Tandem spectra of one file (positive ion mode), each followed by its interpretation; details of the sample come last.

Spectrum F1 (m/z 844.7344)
89.0594 16
93.0696 5 C7H9+
95.0851 16 C7H11+
97.1010 3
121.1006 11 C9H13+
133.0853 12
135.1163 7 C10H15+
140.9999 5
149.1322 8 C11H17+
165.0906 8 C10H13O2+
174.1384 6
176.0841 5
324.3629 6
430.6968 6
545.4554 8 C35H61O4+
547.4713 59 C35H63O4+
573.4863 100 C37H65O4+
588.2979 6
601.5174 7 C39H69O4+
794.3048 7
826.8315 6
Assignment: Ion C53H98NO6+, likely [M+NH4]+ of C53H94O6; structure open. This scan alone may not settle the call. The spectrum may be mixed. RT = 688 s CE 35.

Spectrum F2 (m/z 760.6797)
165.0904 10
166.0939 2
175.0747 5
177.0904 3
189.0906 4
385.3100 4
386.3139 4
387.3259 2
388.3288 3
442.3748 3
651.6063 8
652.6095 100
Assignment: Ion formula C48H90NO5+; adduct and structure open. This scan alone may not settle the call. RT = 690 s CE 35.

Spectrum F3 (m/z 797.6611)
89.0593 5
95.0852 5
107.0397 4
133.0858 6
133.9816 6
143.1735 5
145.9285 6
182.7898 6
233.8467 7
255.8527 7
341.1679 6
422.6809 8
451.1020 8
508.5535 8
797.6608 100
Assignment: Best ion formula, uncertain: C49H90NaO6+. This scan alone may not settle the call. RT = 685 s CE 35.

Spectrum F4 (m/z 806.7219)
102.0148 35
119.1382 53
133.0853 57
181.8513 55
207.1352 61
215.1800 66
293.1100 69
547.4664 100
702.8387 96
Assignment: Best ion formula, uncertain: C50H96NO6+. Some main peaks are unassigned, so the spectrum may be mixed. RT = 686 s CE 35.

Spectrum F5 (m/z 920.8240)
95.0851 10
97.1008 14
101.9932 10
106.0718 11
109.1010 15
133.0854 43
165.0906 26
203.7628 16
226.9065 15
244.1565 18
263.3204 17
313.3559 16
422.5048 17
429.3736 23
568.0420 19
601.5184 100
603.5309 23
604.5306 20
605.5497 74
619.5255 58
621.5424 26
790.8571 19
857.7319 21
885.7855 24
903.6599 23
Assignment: Ion formula C57H110NO7+; adduct and structure open. This scan alone may not settle the call. RT = 684 s CE 35.

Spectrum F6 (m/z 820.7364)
89.0593 55
89.0618 8
95.0852 20 C7H11+
105.0694 11 C8H9+
121.1004 12 C9H13+
133.0856 63
144.8747 11
177.1116 36
237.2198 12 C16H29O+
282.2772 15
395.8047 13
416.3517 100 C27H46NO2+
445.8502 13
453.2852 14
547.4706 29 C35H63O4+
548.4746 70
549.4772 93
564.5530 19
635.3856 39
696.2883 14
802.7000 29 C51H94O6+•
803.5715 24
Assignment: Best ion formula, uncertain: C51H98NO6+. RT = 685 s CE 35.

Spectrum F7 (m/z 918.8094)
95.0852 14 C7H11+
109.1009 13 C8H13+
121.1010 7 C9H13+
123.1164 6 C9H15+
135.1164 7 C10H15+
149.0028 6
165.0905 17 C10H13O2+
165.9252 7
183.1374 20 C11H19O2+
193.9350 6
228.1309 7
272.0302 7
279.2311 16 C18H31O2+
296.7374 7
339.2870 9
341.7451 8
349.1928 7
371.0002 8
380.2367 7
431.0077 8
490.5115 11
516.0095 8
601.5174 33 C39H69O4+
603.5325 34 C39H71O4+
605.5486 34 C39H73O4+
617.5118 77 C39H69O5+
619.5279 100 C39H71O5+
717.6712 8 C47H89O4+
Assignment: Ion C57H108NO7+, likely [M+NH4]+ of C57H104O7; structure open. Class: Glycerolipids. RT = 685 s CE 35.

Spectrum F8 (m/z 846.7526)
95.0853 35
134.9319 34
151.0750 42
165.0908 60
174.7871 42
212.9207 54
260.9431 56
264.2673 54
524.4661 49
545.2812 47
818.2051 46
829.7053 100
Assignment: Best ion formula, uncertain: C53H100NO6+. Some main peaks are unassigned, so the spectrum may be mixed. RT = 689 s CE 35.

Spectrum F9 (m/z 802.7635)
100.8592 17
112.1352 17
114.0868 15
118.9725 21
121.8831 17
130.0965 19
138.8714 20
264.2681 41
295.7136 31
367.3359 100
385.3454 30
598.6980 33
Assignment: Best ion formula, uncertain: C52H100NO4+. This scan alone may not settle the call. RT = 689 s CE 35.

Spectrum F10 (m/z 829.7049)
95.0852 3
135.0799 3
151.0749 11 C9H11O2+
165.0909 4
167.0698 4
189.0909 3
191.1066 3
205.0860 4
271.1323 9 C17H19O3+
272.1358 3
283.1321 3
284.1036 18 C17H16O4+•
285.1100 16
286.1157 9
297.1116 10 C18H17O4+
298.1162 6
299.1272 100 C18H19O4+
300.1305 45
400.3398 3
550.4005 12 C36H54O4+•
551.4037 19
552.4106 3
563.4077 10 C37H55O4+
564.4115 32
566.4292 3
606.4594 3
802.7045 3
815.6819 4
Assignment: Best ion formula, uncertain: C56H93O4+. RT = 687 s CE 35.

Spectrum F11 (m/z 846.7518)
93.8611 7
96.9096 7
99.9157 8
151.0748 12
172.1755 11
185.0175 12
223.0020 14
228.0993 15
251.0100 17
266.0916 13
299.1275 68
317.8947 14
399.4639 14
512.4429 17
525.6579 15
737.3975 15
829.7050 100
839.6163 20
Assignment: Best ion formula, uncertain: C53H100NO6+. This scan alone may not settle the call. Some main peaks are unassigned, so the spectrum may be mixed. RT = 686 s CE 35.

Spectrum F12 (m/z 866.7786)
94.0923 6
95.0851 18 C7H11+
96.1097 7
97.1009 8 C7H13+
109.1010 7 C8H13+
115.0686 7
117.0237 7
117.0908 10 C6H13O2+
133.0856 20
136.8416 9
140.0643 8
147.1165 9 C11H15+
169.8068 11
263.2361 18 C18H31O+
313.2741 24
451.3777 13 C28H51O4+
451.4510 12 C30H59O2+
467.3715 34 C28H51O5+
551.5017 100 C35H67O4+
575.5027 92
593.5126 89 C37H69O5+
785.8063 11
848.7482 27
Assignment: Best ion formula, uncertain: C53H104NO7+. RT = 689 s CE 35.

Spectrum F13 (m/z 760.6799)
133.0853 2
165.0904 11 C10H13O2+
175.0748 7 C11H11O2+
177.0903 4
189.0903 5 C12H13O2+
191.1061 3
385.3101 9 C26H41O2+
387.3257 7 C26H43O2+
441.3722 5
651.6063 100 C45H79O2+
Assignment: Ion C48H90NO5+, likely [M+NH4]+ of C48H86O5; structure open. RT = 686 s CE 35.

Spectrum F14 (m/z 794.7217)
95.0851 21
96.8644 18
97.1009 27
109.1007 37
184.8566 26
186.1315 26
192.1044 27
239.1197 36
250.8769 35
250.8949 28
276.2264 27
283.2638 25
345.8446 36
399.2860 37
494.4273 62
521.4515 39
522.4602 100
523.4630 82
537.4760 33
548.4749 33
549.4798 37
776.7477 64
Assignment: Ion formula C49H96NO6+; adduct and structure open. RT = 685 s CE 35.

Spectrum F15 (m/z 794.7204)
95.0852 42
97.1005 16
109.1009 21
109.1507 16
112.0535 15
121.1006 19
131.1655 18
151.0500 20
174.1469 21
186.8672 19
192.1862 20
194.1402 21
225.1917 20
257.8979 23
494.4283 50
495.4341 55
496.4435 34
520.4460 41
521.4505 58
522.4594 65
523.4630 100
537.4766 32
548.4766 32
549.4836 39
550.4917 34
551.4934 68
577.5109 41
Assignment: Ion formula C49H96NO6+; adduct and structure open. RT = 689 s CE 35.

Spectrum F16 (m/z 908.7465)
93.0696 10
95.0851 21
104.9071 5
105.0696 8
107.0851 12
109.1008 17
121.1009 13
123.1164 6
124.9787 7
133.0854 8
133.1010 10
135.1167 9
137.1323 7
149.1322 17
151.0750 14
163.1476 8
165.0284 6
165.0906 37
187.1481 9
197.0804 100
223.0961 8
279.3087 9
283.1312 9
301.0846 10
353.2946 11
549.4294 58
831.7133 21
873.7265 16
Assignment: Fragments with one fitting formula: 165.0906 C10H13O2+, 165.0284 C7H5N2O3+, 163.1476 C12H19+, 151.0750 C9H11O2+, 149.1322 C11H17+, 137.1323 C10H17+, 135.1167 C10H15+, 123.1164 C9H15+, 121.1009 C9H13+, 109.1008 C8H13+, 107.0851 C8H11+, 105.0696 C8H9+, 95.0851 C7H11+, 93.0696 C7H9+. No formula scored well. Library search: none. RT = 684 s CE 35.

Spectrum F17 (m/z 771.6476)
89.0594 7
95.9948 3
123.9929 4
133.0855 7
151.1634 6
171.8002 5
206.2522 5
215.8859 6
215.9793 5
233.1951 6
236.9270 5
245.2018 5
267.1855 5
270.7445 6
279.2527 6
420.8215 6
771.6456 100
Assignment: Best ion formula, uncertain: C47H88NaO6+. This scan alone may not settle the call. The spectrum may be mixed. RT = 685 s CE 35.

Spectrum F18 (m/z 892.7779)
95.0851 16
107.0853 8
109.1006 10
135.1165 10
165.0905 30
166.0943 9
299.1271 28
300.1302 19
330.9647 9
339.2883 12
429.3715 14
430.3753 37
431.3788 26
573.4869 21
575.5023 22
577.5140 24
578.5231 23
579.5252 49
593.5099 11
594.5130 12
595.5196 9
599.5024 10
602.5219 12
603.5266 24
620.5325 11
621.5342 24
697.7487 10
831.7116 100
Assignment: Fragments with one fitting formula: 135.1165 C10H15+, 109.1006 C8H13+, 107.0853 C8H11+, 95.0851 C7H11+. No formula scored well. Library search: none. RT = 688 s CE 35.

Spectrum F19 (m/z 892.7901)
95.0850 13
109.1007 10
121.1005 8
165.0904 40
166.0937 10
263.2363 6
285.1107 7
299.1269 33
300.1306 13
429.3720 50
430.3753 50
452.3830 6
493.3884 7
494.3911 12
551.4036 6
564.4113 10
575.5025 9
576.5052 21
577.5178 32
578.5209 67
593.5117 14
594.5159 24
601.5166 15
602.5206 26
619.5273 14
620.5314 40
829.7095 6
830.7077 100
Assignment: Fragments with one fitting formula: 121.1005 C9H13+, 109.1007 C8H13+, 95.0850 C7H11+. No formula scored well. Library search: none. RT = 688 s CE 35.

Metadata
Organism: Homo sapiens
Instrument: Obitrap ID-X Tribrid
Clinical group: deceased body donor
Decomposition stage: Skeletonised
Material: tibial bone
Method: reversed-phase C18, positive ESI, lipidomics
Time: 219 days post-mortem
Title: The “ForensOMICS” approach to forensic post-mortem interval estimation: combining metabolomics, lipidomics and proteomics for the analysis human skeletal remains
